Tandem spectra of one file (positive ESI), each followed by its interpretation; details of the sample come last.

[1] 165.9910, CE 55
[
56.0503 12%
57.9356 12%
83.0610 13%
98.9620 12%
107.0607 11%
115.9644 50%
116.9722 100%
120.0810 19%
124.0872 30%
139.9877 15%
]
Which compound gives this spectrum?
No formula scored well. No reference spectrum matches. The spectrum may be mixed. Observed at 990 s.

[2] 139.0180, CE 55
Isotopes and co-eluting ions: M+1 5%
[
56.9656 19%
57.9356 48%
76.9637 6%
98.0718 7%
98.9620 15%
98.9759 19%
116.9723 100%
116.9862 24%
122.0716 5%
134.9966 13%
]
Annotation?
Reads as inorganic or metal-containing ion. (p = 0.80). Observed at 1001 s.

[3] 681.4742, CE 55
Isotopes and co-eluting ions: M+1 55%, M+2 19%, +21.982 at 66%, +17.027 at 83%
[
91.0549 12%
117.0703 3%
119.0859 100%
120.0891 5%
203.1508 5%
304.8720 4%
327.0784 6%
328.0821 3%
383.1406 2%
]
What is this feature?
Low-mass fragments fit 119.0859 C9H11+, 91.0549 C7H7+. No formula scored well. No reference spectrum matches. Observed at 980 s.

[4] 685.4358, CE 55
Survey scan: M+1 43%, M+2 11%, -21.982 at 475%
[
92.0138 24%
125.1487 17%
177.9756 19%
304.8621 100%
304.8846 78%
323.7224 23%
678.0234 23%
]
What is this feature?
Best ion formula, uncertain: C42H63NaO4P+. This ion alone may not settle the call. Some main peaks are unassigned, so the spectrum may be mixed. Observed at 987 s.

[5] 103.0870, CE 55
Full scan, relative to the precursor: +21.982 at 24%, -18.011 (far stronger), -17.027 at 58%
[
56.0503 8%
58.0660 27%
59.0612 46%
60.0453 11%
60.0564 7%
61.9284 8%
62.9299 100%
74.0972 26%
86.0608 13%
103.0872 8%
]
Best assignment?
Best ion formula, uncertain: C4H11N2O+. Observed at 969 s.

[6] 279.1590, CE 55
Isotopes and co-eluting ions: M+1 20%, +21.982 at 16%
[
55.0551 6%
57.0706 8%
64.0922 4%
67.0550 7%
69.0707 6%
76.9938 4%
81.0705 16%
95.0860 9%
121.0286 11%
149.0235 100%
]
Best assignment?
C16H23O4+; most likely C16H22O4 as [M+H]+. No structure assigned. Class: Benzene and substituted derivatives. (p = 0.97). Observed at 981 s.
Fragment ions: 149.0235 C8H5O3+ (C8H18O lost) | 121.0286 C7H5O2+ (C9H18O2 lost) | 95.0860 C7H11+ (C9H12O4 lost) | 81.0705 C6H9+ (C10H14O4 lost) | 69.0707 C5H9+ | 67.0550 C5H7+ | 57.0706 C4H9+ | 55.0551 C4H7+
Possible structures for C16H22O4 [M+H]+ (probability): Dibutyl phthalate, CCCCOC(=O)c1ccccc1C(=O)OCCCC: 30% | Diisobutyl phthalate, CC(C)COC(=O)c1ccccc1C(=O)OCC(C)C: 8% | other: 62%

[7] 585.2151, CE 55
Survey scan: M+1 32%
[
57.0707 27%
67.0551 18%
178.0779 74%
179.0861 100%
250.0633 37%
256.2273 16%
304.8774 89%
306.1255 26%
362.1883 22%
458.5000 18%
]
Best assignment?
C35H34KN2O4+; most likely C35H34N2O4 as [M+K]+. No structure assigned. This ion alone may not settle the call. (p = 0.81). Observed at 974 s.
Fragment ions: 362.1883 C24H26O3+• | 306.1255 C20H18O3+• | 250.0633 C14H13KNO+ | 179.0861 C14H11+ | 178.0779 C14H10+• | 67.0551 C5H7+ | 57.0707 C4H9+

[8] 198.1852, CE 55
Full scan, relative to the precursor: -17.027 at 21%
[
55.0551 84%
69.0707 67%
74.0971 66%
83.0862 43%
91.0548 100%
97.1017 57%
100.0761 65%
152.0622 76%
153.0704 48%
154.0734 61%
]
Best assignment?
C12H24NO+; most likely C12H23NO as [M+H]+. No structure assigned. (p = 0.80). Observed at 983 s.
Fragment ions: 100.0761 C5H10NO+ (C7H14 lost) | 97.1017 C7H13+ (C5H11NO lost) | 91.0548 C7H7+ (C5H17NO lost) | 83.0862 C6H11+ (C6H13NO lost) | 74.0971 C4H12N+ (C8H12O lost) | 69.0707 C5H9+ (C7H15NO lost) | 55.0551 C4H7+ (C8H17NO lost)

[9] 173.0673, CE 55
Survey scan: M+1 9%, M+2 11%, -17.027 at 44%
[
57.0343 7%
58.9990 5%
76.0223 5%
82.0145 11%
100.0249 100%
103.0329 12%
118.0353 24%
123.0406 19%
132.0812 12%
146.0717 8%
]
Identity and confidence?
Likely magnesium adduct ion: MgC7H9N4+. (p = 0.50). Observed at 994 s.

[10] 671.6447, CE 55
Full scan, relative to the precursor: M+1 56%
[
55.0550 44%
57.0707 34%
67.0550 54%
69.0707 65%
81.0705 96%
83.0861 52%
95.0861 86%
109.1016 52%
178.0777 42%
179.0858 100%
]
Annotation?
Tentatively the lipid FA 22:2 amide (C22H41NO, [2M+H]+). This ion alone may not settle the call. (p = 0.51). Observed at 977 s.
Fragment ions: 179.0858 C14H11+ | 109.1016 C8H13+ | 95.0861 C7H11+ | 83.0861 C6H11+ | 81.0705 C6H9+ | 69.0707 C5H9+ | 67.0550 C5H7+ | 57.0707 C4H9+ | 55.0550 C4H7+

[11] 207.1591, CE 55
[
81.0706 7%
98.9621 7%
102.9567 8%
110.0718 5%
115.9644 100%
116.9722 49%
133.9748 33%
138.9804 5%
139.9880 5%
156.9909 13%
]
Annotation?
Best ion formula, uncertain: C10H23O4+. This spectrum alone may not be enough to confirm it. Some main peaks are unassigned, so the spectrum may be mixed. The spectrum may be mixed. Observed at 984 s.

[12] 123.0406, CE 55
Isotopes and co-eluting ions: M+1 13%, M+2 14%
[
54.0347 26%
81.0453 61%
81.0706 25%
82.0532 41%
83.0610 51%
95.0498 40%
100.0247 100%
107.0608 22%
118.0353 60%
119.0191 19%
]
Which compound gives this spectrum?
Likely magnesium adduct ion: MgC4H7N2O+. This scan alone may not settle the call. (p = 0.80). Observed at 994 s.

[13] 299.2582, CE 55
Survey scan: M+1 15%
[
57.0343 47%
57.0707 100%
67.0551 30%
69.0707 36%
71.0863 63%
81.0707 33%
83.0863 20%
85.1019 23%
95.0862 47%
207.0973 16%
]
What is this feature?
Probably MG 15:0, C18H36O4, as [M+H-H2O]+. (p = 0.78). Observed at 980 s.
Fragment ions: 95.0862 C7H11+ | 85.1019 C6H13+ | 83.0863 C6H11+ | 81.0707 C6H9+ | 71.0863 C5H11+ | 69.0707 C5H9+ | 67.0551 C5H7+ | 57.0707 C4H9+ | 57.0343 C3H5O+

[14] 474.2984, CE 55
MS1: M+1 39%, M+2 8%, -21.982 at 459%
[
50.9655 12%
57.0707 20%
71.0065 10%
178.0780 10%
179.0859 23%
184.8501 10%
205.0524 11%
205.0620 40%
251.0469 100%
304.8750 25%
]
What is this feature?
C29H41NNaO3+; most likely C29H41NO3 as [M+Na]+. No structure assigned. Class: Fluorenes. This ion alone may not settle the call. (p = 0.88). Observed at 978 s.
Fragment ions: 179.0859 C14H11+ | 178.0780 C14H10+• | 57.0707 C4H9+

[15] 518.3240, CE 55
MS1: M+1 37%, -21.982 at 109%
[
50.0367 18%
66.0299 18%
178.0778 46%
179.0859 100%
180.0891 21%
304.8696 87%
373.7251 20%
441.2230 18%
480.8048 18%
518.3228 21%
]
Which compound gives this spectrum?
Composition C31H45NNaO4+; not identified further. This ion alone may not settle the call. Observed at 984 s.

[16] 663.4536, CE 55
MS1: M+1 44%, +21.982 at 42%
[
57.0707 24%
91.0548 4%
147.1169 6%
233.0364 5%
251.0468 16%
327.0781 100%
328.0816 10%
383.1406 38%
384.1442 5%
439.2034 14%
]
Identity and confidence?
C42H64O4P+; most likely C42H63O4P as [M+H]+. No structure assigned. Observed at 973 s.

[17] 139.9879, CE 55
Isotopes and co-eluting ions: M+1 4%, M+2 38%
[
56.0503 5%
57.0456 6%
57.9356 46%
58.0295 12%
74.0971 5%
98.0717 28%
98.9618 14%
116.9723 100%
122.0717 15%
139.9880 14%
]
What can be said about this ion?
No formula scored well. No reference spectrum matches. Observed at 974 s.

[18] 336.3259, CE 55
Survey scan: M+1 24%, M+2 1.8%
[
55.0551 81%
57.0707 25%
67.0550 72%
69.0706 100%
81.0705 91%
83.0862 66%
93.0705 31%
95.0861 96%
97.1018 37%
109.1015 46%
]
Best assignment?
Tentatively the lipid FA 22:2 amide (C22H41NO, [M+H]+). (p = 0.90). Observed at 981 s.
Fragment ions: 109.1015 C8H13+ | 97.1018 C7H13+ | 95.0861 C7H11+ | 93.0705 C7H9+ | 83.0862 C6H11+ | 81.0705 C6H9+ | 69.0706 C5H9+ | 67.0550 C5H7+ | 57.0707 C4H9+ | 55.0551 C4H7+

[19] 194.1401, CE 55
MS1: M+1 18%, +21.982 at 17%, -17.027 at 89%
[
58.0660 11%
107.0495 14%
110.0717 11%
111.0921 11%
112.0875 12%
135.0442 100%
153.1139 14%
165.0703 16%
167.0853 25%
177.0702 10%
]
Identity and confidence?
Composition C9H16N5+; not identified further. This ion alone may not settle the call. Some main peaks are unassigned, so the spectrum may be mixed. Observed at 982 s.

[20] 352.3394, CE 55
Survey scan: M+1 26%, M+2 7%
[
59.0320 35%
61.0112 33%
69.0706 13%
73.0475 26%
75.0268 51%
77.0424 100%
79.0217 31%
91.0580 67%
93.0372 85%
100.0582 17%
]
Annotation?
Low-mass fragments fit 69.0706 C5H9+. No formula scored well. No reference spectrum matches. Observed at 992 s.

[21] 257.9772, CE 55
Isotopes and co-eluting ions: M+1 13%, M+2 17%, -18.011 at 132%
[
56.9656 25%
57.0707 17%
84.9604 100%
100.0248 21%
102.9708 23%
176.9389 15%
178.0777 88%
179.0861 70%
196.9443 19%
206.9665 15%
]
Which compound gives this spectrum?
Reads as inorganic or metal-containing ion. (p = 0.65). Observed at 997 s.

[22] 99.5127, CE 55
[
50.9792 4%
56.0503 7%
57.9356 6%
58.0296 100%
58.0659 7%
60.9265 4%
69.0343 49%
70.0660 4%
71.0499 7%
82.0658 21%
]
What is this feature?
No formula scored well. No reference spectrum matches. The spectrum may be mixed. Observed at 977 s.

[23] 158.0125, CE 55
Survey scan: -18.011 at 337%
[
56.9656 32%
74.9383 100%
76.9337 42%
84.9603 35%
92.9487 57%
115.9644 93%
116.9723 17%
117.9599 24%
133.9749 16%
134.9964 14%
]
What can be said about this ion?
Reads as inorganic or metal-containing ion. (p = 0.80). Observed at 1000 s.

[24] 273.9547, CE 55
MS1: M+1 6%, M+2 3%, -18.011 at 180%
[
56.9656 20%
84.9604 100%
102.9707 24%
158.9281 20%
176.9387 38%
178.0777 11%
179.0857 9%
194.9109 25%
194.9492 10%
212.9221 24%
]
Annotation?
Reads as inorganic or metal-containing ion. (p = 0.80). Observed at 1001 s.

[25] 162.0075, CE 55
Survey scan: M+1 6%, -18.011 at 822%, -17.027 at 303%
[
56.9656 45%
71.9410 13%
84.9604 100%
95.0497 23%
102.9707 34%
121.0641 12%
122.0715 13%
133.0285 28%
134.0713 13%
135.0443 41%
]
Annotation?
Low-mass fragments fit 95.0497 C6H7O+. No formula scored well. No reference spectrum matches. Observed at 1002 s.

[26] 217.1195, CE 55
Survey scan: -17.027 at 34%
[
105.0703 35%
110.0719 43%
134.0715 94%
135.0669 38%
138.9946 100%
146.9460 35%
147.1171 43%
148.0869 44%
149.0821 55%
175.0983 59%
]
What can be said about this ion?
Composition C10H13N6+; not identified further. This ion alone may not settle the call. (p = 0.94). Observed at 977 s.
Fragment ions: 175.0983 C9H11N4+ (CH2N2 lost) | 149.0821 C7H9N4+ (C3H4N2 lost) | 148.0869 C8H10N3+ (C2H3N3 lost) | 135.0669 C6H7N4+ (C4H6N2 lost) | 134.0715 C7H8N3+ (C3H5N3 lost) | 110.0719 C5H8N3+ (C5H5N3 lost)

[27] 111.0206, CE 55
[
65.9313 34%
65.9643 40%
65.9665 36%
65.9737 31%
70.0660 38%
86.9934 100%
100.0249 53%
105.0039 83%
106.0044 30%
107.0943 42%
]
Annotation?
Reads as inorganic or metal-containing ion. This scan alone may not settle the call. (p = 0.78) The spectrum may be mixed. Observed at 1001 s.

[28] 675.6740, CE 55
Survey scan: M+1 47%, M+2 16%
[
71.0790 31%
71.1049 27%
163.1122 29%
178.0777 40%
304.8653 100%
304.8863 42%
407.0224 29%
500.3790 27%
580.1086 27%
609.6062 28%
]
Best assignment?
Low-mass fragments fit 163.1122 C11H15O+. No formula scored well. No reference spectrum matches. Observed at 988 s.

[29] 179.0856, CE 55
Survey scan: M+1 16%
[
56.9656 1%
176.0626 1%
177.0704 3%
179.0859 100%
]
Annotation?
Composition C14H11+; not identified further. Possibly formed in the source. Observed at 998 s.

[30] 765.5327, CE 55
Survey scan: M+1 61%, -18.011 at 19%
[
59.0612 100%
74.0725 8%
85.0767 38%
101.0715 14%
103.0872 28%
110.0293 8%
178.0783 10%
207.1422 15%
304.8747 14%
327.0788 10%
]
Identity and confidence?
Low-mass fragments fit 103.0872 C4H11N2O+, 101.0715 C4H9N2O+, 85.0767 C4H9N2+. No formula scored well. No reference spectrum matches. Observed at 987 s.

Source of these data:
Species: Bacteroides fragilis
MS platform: Thermo Q-Exactive HF
Preparation in this study: Microbial cells quenched; polyamines Fmoc-derivatized and run on C18 LC-HRMS (positive); polar extracts (MTBE/water) run on ZIC-pHILIC, Q-Exactive HF, 24 h 13C-inulin incubation.
This injection: treatment: 13C-labelled inulin tracer; material: microbial cells; time: 24 h; method: Fmoc-derivatization-LC-HRMS; strain: ATCC 25285
Data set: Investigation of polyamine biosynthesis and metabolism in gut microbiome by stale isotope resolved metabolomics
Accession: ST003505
